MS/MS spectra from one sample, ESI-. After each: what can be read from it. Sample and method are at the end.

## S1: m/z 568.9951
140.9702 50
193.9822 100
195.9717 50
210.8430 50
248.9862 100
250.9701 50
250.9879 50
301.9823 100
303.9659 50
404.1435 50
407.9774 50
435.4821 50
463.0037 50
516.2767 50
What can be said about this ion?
Reads as inorganic or metal-containing ion. Confidence 0.65. The spectrum may be mixed. Observed at 3.4 min.

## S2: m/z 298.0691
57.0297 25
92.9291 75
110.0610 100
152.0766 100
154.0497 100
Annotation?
Not annotated. Observed at 3.5 min.

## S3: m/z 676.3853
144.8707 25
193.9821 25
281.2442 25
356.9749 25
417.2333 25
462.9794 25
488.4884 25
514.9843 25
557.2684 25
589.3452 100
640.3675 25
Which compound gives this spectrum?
Best ion formula, uncertain: C33H59NO11P-. Observed at 3.5 min.

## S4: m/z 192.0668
74.0233 100 C2H4NO2- loss of C8H6O
91.0530 3
99.9220 5
Which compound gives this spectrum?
Best ion formula, uncertain: C10H10NO3-. Possibly formed in the source. Confidence 0.75. Observed at 3.5 min.

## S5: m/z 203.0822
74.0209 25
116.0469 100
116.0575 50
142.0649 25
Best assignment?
C11H11N2O2-; most likely C11H12N2O2 as [M-H]-. No structure assigned. Some main peaks are unassigned, so the spectrum may be mixed. Observed at 3.5 min.

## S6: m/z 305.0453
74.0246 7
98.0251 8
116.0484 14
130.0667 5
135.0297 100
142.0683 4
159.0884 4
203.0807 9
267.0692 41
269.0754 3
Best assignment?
Small ions: 98.0251 C4H4NO2-, 74.0246 C2H4NO2-. Observed at 3.5 min.

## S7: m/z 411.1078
89.0251 3
140.9734 5
195.9734 4
197.9750 3
212.0810 7
241.0679 4
255.0891 100
256.0977 5 C15H14NO3- loss of C2H6ClN3O3
375.1140 4
375.1358 7
Annotation?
Likely Riboflavin, Cc1cc2nc3c(=O)[nH]c(=O)nc-3n(CC(O)C(O)C(O)CO)c2cc1C (C17H20N4O6, [M+Cl]-). Likely class: Pteridines and derivatives. Confidence 0.73. Observed at 3.5 min.
Candidates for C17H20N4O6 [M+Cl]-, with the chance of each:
73% Riboflavin, Cc1cc2nc3c(=O)[nH]c(=O)nc-3n(CC(O)C(O)C(O)CO)c2cc1C
7% Cc1cc2nc(-c3nnco3)c(=O)n(CC(O)C(O)C(O)CO)c2cc1C
5% Cc1cc(CC(O)C(O)C(O)CO)c2nc3[nH]c(=O)[nH]c(=O)c3nc2c1C
5% Cc1cc2nc3[nH]c(=O)n(CC(O)C(O)C(O)CO)c(=O)c3nc2cc1C
4% Cc1cccc2c1nc1c(=O)n(C)c(=O)nc-1n2CC(O)C(O)C(O)CO
6% not listed

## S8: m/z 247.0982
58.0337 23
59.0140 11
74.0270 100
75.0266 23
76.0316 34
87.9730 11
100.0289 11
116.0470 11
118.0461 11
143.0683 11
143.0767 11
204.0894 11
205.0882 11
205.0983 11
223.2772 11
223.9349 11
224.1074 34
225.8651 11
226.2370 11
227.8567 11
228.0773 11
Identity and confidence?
Precursor loses C2H2O to 205.0882. Small ions: 59.0140 C2H3O2-. Observed at 3.5 min.

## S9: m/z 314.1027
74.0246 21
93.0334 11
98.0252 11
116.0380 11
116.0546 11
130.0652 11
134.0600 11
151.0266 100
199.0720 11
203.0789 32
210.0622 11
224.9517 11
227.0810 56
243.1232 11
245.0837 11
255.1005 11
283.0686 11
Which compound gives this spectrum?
Small ions: 98.0252 C4H4NO2-, 74.0246 C2H4NO2-. Possible markers: 74.0246 (glycinate). Observed at 3.5 min.

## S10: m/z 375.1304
41.9999 11
165.0865 11 C5H13N2O4-
184.0953 11
212.0832 100 C12H10N3O- loss of C5H9NO5
241.0747 22
255.0893 90 C13H11N4O2- (piece *Cn1c2nc(=O)[nH]c(=O)c-2nc2cc(C)c(C)cc21)
What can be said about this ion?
Likely Riboflavin, Cc1cc2nc3c(=O)[nH]c(=O)nc-3n(CC(O)C(O)C(O)CO)c2cc1C (C17H20N4O6, [M-H]-). Likely class: Pteridines and derivatives. Confidence 0.81. Observed at 3.5 min.
Candidates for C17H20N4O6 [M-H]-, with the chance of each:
81% Riboflavin, Cc1cc2nc3c(=O)[nH]c(=O)nc-3n(CC(O)C(O)C(O)CO)c2cc1C
19% not listed

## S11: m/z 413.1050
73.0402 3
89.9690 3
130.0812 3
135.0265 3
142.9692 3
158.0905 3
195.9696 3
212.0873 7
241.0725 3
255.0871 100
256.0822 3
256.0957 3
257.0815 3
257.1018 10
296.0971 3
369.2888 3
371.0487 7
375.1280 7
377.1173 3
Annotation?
[M+Cl]- of C17H20N4O6; best candidate, uncertain: Riboflavin, Cc1cc2nc3c(=O)[nH]c(=O)nc-3n(CC(O)C(O)C(O)CO)c2cc1C. The selected precursor is its M+2 isotope peak. Confidence 0.55. Observed at 3.5 min.

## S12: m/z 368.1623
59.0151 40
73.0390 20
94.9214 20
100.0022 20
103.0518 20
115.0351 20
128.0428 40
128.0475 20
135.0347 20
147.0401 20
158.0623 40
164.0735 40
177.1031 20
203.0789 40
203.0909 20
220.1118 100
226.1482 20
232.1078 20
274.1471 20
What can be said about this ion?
Best ion formula, uncertain: C20H22N3O4-. Observed at 3.5 min.

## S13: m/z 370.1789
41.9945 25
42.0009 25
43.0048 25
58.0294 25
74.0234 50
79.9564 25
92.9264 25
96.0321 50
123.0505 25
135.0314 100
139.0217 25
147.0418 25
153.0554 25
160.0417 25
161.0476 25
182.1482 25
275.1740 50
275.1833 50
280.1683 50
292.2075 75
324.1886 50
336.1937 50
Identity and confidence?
Small ions: 74.0234 C2H4NO2-, 58.0294 C2H4NO-. Possible markers: 74.0234 (glycinate). Observed at 3.5 min.

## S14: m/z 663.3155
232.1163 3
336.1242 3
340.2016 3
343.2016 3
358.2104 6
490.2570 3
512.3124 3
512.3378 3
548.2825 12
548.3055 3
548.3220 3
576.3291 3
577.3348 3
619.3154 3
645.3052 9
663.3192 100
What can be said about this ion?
Precursor loses H2O to 645.3052. Formula candidates: C38H46F2N2O4P- (score 0.87, explains 100%). If right, neutral C38H47F2N2O4P, [M-H]-. Observed at 3.5 min.

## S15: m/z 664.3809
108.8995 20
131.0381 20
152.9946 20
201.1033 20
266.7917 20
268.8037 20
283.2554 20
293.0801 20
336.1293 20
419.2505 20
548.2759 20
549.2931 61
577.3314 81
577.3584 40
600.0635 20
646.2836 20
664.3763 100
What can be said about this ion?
Formula candidates: C32H59NO11P- (score 0.16, explains 72%). Observed at 3.5 min.

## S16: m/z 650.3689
78.9568 4
116.0697 4
152.9945 4 C3H6O5P-
171.1036 8 C9H15O3-
173.0889 4
189.0739 12
195.9735 8
212.0811 4
255.2306 12 C16H31O2-
279.0544 4
283.2695 8
285.1338 4 C14H21O6-
286.1740 4
298.1509 4 C11H24NO8-
307.0996 8
373.2252 8 C19H33O7-
391.2203 8
459.2226 61
460.2259 8
489.2493 61
563.3315 100 C28H52O9P- loss of C3H5NO2
650.3620 24 C31H57NO11P- precursor
What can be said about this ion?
Likely the lipid PS 25:1;O (C31H58NO11P, [M-H]-). Confidence 0.75. Observed at 3.5 min.

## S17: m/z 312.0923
123.0224 7
124.0156 7 C4H2N3O2- loss of C7H12N2O4
135.0281 100
149.0266 7
165.0359 14
178.0318 7
179.0400 7
180.0379 7
180.0511 7
207.0447 14
222.0527 14 C9H8N3O4- loss of C2H6N2O2
222.0820 7
226.0615 7
267.0579 14
267.0740 29 C10H11N4O5- loss of CH3NO
268.0876 7
269.0571 7
312.0938 7 C11H14N5O6- precursor
Best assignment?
The ion is C11H14N5O6-. This scan alone may not settle the call. Confidence 0.95. Observed at 3.5 min.

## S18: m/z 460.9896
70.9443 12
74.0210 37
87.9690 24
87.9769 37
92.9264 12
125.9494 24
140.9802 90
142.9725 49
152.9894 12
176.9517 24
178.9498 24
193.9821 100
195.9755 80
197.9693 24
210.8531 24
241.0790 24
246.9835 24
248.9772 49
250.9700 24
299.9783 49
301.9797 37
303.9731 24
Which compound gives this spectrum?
Reads as inorganic or metal-containing ion. Confidence 0.65. Observed at 3.5 min.

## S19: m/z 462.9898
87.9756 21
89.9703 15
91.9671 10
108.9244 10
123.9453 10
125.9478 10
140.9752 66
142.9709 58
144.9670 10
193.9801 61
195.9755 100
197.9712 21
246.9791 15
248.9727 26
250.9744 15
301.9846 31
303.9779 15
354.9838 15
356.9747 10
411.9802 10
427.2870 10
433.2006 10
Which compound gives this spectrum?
Reads as inorganic or metal-containing ion. Confidence 0.80. The spectrum may be mixed. Observed at 3.5 min.

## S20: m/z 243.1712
41.9981 25 CNO-
78.9593 50
82.0684 50
83.0246 25 C3H3N2O- loss of C9H20O2
94.9227 25
129.1039 25 C6H13N2O- loss of C6H10O2
130.0876 100 C6H12NO2- loss of C6H11NO
182.1538 50 C11H20NO- loss of CH3NO2
199.1751 25
224.9453 25
Annotation?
C12H23N2O3-; most likely C12H24N2O3 as [M-H]-. No structure assigned. Likely class: Carboxylic acids and derivatives. Confidence 0.89. Observed at 3.6 min.
Candidates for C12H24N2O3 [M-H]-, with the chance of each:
20% H-Leu-Ile-OH, CCC(C)C(NC(=O)C(N)CC(C)C)C(=O)O
8% Leucylleucine, CC(C)CC(N)C(=O)NC(CC(C)C)C(=O)O
4% N-(6-aminohexanoyl)-6-aminohexanoic acid, NCCCCCC(=O)NCCCCCC(=O)O
3% 2-[[(2S)-2-amino-4-methylpentanoyl]amino]hexanoic acid, CCCCC(NC(=O)C(N)CC(C)C)C(=O)O
65% not listed

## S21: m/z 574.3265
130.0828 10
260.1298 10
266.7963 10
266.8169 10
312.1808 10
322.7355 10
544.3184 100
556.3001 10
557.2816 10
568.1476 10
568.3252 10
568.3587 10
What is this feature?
Precursor loses CH2O to 544.3184. Formula candidates: C25H52NO11S- (score 0.20, explains 44%). Observed at 3.6 min.

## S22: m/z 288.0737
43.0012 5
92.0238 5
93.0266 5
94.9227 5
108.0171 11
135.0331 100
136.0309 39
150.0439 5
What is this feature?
Not annotated. Observed at 3.6 min.

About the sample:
Source: Homo sapiens
Mass spectrometer: ABI Sciex 6600 TripleTOF
Genotype: wild type
Strain: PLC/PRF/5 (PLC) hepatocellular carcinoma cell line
Material: Cultured cells
This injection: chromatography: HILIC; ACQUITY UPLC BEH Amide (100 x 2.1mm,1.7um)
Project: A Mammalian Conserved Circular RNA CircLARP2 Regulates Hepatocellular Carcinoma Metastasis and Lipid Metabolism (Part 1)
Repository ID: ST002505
